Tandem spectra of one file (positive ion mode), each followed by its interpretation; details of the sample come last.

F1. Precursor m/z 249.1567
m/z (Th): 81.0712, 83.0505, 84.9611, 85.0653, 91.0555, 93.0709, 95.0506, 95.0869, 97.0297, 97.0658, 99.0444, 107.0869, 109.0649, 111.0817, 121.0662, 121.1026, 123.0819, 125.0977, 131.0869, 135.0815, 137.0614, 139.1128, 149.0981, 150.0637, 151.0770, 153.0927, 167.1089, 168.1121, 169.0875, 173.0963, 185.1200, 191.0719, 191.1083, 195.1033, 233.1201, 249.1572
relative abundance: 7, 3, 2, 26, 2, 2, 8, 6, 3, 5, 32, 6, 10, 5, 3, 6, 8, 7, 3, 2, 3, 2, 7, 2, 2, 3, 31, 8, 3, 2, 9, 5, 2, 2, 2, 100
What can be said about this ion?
Tentative composition C12H22N2NaO2+. Another ion of the same compound would help confirm this. Eluted at 85 s.

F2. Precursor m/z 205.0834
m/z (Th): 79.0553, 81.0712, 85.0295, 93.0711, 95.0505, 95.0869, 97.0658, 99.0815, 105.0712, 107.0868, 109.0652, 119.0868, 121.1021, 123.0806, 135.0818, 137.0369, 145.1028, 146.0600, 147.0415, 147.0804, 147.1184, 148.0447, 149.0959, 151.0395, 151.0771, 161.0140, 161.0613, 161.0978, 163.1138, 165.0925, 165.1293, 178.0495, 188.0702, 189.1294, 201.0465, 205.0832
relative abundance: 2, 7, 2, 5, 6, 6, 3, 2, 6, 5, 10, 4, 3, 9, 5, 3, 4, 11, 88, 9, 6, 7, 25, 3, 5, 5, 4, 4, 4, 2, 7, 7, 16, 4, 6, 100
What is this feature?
C10H14NaO3+; most likely C10H14O3 as [M+Na]+. No structure assigned. A better scan would help confirm this. (p = 0.79). Eluted at 84 s.
Fragment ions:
  109.0652: C7H9O+ (C3H5NaO2 lost)
  147.0415: C7H8NaO2+ (C3H6O lost)
  147.0804: C10H11O+ (H3NaO2 lost)
  205.0832: C10H14NaO3+ precursor

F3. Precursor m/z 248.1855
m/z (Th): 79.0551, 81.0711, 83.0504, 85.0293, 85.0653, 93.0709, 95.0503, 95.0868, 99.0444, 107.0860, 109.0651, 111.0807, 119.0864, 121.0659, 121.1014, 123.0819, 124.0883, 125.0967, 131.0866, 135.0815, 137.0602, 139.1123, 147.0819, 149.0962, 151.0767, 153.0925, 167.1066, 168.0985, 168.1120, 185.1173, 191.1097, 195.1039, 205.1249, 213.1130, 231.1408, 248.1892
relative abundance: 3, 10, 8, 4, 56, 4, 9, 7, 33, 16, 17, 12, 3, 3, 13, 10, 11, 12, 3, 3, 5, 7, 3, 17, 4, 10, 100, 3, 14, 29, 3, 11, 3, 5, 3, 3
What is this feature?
C12H26NO4+; most likely C12H22O4 as [M+NH4]+. No structure assigned. (p = 0.84). Eluted at 88 s.
Fragment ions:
  85.0653: C5H9O+ (C7H17NO3 lost)
  99.0444: C5H7O2+ (C7H19NO2 lost)
  107.0860: C8H11+ (C4H15NO4 lost)
  109.0651: C7H9O+ (C5H17NO3 lost)
  111.0807: C7H11O+ (C5H15NO3 lost)
  139.1123: C9H15O+ (C3H11NO3 lost)
  167.1066: C10H15O2+ (C2H11NO2 lost)
  185.1173: C10H17O3+ (C2H9NO lost)

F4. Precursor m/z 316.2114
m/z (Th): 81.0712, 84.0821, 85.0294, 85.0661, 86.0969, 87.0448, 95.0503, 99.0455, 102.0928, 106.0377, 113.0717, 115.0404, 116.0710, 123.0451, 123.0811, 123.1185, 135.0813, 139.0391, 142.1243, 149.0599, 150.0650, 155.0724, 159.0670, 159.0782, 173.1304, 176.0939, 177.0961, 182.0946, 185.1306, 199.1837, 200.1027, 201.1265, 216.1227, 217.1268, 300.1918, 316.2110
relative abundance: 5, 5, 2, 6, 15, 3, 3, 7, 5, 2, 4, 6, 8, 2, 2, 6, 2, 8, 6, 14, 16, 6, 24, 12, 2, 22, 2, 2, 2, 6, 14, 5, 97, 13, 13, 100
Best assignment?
C16H30NO5+; most likely C16H29NO5 as [M+H]+. No structure assigned. (p = 0.81). Eluted at 83 s.
Fragment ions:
  86.0969: C5H12N+
  116.0710: C5H10NO2+
  139.0391: C7H7O3+ (C9H23NO2 lost)
  149.0599: C9H9O2+ (C7H21NO3 lost)
  159.0670: C10H9NO+•
  201.1265: C14H17O+ (C2H13NO4 lost)
  216.1227: C10H18NO4+ (C6H12O lost)
  316.2110: C16H30NO5+ precursor
Chance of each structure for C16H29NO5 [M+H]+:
  COC(=O)CCC(=O)OCCN1C(C)(C)CC(O)CC1(C)C (0.38)
  C=C(CC(=O)OC)OOCCN1C(C)(C)CC(O)CC1(C)C (0.18)
  none of these (0.44)

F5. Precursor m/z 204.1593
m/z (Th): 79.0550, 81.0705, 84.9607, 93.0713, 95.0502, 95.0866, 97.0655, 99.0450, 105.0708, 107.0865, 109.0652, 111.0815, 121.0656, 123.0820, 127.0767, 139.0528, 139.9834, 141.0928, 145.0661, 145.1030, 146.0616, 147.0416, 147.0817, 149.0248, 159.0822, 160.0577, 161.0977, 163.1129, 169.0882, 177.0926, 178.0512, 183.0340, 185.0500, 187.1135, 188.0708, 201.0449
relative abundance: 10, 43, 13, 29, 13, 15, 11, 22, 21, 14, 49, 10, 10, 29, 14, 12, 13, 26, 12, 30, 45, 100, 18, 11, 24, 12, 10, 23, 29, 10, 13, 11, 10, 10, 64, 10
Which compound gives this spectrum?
Tentative composition C10H22NO3+. Much of the strong signal is not assigned to this ion. Eluted at 87 s.

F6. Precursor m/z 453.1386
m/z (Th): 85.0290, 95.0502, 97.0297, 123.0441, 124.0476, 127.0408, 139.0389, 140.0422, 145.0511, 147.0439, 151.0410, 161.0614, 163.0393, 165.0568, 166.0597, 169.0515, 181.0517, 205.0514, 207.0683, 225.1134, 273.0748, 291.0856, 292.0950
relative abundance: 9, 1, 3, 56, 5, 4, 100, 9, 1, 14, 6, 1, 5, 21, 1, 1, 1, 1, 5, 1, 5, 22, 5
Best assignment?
[M+H]+ of C21H24O11; a weak lead is Catechin 7-O-glucopyranoside, OCC1OC(Oc2cc(O)c3c(c2)OC(c2ccc(O)c(O)c2)C(O)C3)C(O)C(O)C1O or something close to it. Likely class: Flavonoids. (p = 0.50). Eluted at 89 s.
Fragment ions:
  85.0290: C4H5O2+
  123.0441: C7H7O2+
  139.0389: C7H7O3+
  147.0439: C9H7O2+
  163.0393: C9H7O3+
  273.0748: C15H13O5+ (C6H12O6 lost)
  291.0856: C15H15O6+ (C6H10O5 lost)
Chance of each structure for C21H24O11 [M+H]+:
  Catechin 7-O-glucopyranoside, OCC1OC(Oc2cc(O)c3c(c2)OC(c2ccc(O)c(O)c2)C(O)C3)C(O)C(O)C1O (0.50)
  Catechin-5-O-glucoside, OCC1OC(Oc2cc(O)cc3c2CC(O)C(c2ccc(O)c(O)c2)O3)C(O)C(O)C1O (0.17)
  Catechin 4'-O-glucopyranoside, OCC1OC(Oc2ccc(C3Oc4cc(O)cc(O)c4CC3O)cc2O)C(O)C(O)C1O (0.07)
  Catechin 3'-glucoside, OCC1OC(Oc2cc(C3Oc4cc(O)cc(O)c4CC3O)ccc2O)C(O)C(O)C1O (0.05)
  none of these (0.21)

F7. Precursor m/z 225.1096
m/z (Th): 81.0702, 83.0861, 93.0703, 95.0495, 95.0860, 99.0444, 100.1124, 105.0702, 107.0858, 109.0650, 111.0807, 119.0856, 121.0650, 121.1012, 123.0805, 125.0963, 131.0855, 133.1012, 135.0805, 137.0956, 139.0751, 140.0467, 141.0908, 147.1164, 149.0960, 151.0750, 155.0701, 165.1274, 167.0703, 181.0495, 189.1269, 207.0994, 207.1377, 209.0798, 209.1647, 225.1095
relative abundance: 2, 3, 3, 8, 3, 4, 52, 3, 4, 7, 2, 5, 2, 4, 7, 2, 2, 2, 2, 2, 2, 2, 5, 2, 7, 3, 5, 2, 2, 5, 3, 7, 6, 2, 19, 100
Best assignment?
Tentative composition C10H18NaO4+. Eluted at 84 s.

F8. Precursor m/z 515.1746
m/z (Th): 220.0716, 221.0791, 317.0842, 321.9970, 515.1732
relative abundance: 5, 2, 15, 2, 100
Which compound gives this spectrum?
C21H32NaO13+; most likely C21H32O13 as [M+Na]+. No structure assigned. A better scan would help confirm this. (p = 0.73). Eluted at 86 s.
Fragment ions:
  220.0716: C10H13NaO4+•
  221.0791: C10H14NaO4+
  317.0842: C11H18NaO9+ (C10H14O4 lost)
  515.1732: C21H32NaO13+ precursor

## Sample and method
Species named by the depositors: Bike
Instrument: Q Exactive
Preparation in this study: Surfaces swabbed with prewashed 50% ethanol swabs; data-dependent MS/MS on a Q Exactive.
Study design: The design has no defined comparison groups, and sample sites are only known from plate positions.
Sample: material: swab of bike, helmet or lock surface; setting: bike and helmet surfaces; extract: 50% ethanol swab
Project: Wide MS Course Human Habitat Group 1
